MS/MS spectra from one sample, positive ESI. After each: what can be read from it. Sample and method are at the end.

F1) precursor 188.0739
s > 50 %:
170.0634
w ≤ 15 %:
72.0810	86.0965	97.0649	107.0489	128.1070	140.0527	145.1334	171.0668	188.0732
Likely formula C8H13NO2S ([M+H]+, ion C8H14NO2S+). Confidence 0.82. It comes off at 51 s.

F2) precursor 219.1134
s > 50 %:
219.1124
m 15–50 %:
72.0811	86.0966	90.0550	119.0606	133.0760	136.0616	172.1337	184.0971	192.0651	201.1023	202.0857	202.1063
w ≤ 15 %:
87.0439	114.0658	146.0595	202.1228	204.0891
Tentative composition C12H15N2O2+. Confidence 0.56. It comes off at 52 s.

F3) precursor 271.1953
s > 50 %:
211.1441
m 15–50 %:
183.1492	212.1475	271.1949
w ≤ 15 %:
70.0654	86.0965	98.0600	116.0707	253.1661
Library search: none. No formula scored well. Fragments with one fitting formula: 86.0965 C5H12N+, 70.0654 C4H8N+. It comes off at 54 s.

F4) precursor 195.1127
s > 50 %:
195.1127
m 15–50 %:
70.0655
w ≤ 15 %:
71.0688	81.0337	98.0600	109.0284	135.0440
Assigned ions: 135.0440 C8H7O2+, 109.0284 C6H5O2+, 98.0600 C5H8NO+, 70.0655 C4H8N+. [M+H]+ of C10H14N2O2; a weak lead is O=C1C2CCCN2C(=O)C2CCCN12 or something close to it. Confidence 0.65. It comes off at 54 s.
Structure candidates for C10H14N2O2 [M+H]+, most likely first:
O=C1C2CCCN2C(=O)C2CCCN12 65%
not listed 35%

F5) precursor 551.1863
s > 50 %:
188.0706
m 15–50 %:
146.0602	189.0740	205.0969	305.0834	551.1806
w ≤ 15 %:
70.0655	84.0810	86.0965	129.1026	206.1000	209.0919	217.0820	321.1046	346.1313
Likely formula C23H32N2O12 ([M+Na]+, ion C23H32N2NaO12+). Another ion of the same compound would help confirm this. Confidence 0.87. It comes off at 55 s.

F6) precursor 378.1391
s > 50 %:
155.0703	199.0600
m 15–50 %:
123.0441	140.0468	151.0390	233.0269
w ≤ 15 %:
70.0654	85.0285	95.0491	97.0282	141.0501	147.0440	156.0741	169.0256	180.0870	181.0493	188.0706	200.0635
[M+NH4]+ of C15H20O10; probably Glucosyringic acid, COc1cc(C(=O)O)cc(OC)c1OC1OC(CO)C(O)C(O)C1O or a near isomer. Class: Tannins. Confidence 0.83. It comes off at 61 s.
Structure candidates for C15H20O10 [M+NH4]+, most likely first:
Glucosyringic acid, COc1cc(C(=O)O)cc(OC)c1OC1OC(CO)C(O)C(O)C1O 6%
Benzoic acid + 1O, 2MeO, O-Hex, COc1cc(C(=O)OC2OC(CO)C(O)C(O)C2O)cc(OC)c1O 6%
not listed 88%

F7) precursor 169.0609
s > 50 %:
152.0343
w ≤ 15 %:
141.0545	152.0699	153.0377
Likely formula C7H8N2O3 ([M+H]+, ion C7H9N2O3+). Confidence 0.71. It comes off at 70 s.

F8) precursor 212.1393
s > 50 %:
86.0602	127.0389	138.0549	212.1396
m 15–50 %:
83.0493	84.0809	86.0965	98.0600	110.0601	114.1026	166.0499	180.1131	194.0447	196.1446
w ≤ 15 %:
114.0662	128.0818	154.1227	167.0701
Fragments: 180.1131 C9H14N3O+, 138.0549 C7H8NO2+, 114.1026 C5H12N3+, 86.0602 C4H8NO+. Tentative composition C10H18N3O2+. Confidence 0.54. It comes off at 70 s.

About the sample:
Organism: Mus musculus
Acquired on: Q Exactive
Preparation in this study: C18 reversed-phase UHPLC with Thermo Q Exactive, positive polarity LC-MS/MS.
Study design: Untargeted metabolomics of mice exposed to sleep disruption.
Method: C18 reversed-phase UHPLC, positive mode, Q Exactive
Treatment: sleep disruption (group not specified)
Strain: C57BL/6N
Study: ONR MouseStudy
Accession: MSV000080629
